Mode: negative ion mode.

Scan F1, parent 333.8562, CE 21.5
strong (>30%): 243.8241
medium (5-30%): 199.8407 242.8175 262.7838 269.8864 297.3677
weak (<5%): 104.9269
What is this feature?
Likely inorganic or metal-containing ion. A better scan would help confirm this. Retention 8.0 min.

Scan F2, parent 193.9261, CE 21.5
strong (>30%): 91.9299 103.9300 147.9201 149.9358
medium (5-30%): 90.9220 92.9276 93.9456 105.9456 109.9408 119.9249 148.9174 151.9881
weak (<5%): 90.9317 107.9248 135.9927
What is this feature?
Likely inorganic or metal-containing ion. Retention 8.0 min.

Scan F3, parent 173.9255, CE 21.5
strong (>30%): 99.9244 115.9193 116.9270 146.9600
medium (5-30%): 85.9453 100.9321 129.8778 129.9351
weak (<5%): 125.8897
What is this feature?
Likely inorganic or metal-containing ion. Retention 8.0 min.

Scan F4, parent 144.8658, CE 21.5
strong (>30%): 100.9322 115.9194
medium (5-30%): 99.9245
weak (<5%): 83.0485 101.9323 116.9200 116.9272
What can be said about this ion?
Likely inorganic or metal-containing ion. The spectrum may be mixed. Retention 8.0 min.

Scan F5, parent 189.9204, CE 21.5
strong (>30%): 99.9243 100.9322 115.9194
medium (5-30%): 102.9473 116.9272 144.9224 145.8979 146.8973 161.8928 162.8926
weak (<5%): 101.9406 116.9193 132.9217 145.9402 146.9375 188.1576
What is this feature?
Likely inorganic or metal-containing ion. Retention 8.0 min.

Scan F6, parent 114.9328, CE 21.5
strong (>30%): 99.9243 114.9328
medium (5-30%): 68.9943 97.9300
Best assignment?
Likely inorganic or metal-containing ion. A better scan would help confirm this. Retention 8.0 min.

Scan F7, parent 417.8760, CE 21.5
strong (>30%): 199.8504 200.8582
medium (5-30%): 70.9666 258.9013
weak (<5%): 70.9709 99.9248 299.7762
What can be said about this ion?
Likely inorganic or metal-containing ion. Retention 8.0 min.

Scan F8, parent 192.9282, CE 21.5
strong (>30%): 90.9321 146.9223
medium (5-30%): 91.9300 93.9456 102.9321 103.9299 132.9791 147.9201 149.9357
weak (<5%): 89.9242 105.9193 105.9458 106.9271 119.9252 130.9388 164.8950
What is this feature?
Likely inorganic or metal-containing ion. Retention 8.0 min.

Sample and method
Organism: Solanum lycopersicum
MS platform: Thermo Q Exactive Plus Orbitrap
Sample metadata: material: roots; method: C30 reversed phase, negative mode; strain: Moneymaker; extract: isopropanol/chloroform/methanol lipid extraction; treatment: hypoxia (48 h waterlogging); chromatography: Reversed phase; Thermo Accucore C30 (150 x 2.1mm,2.6um)
Study: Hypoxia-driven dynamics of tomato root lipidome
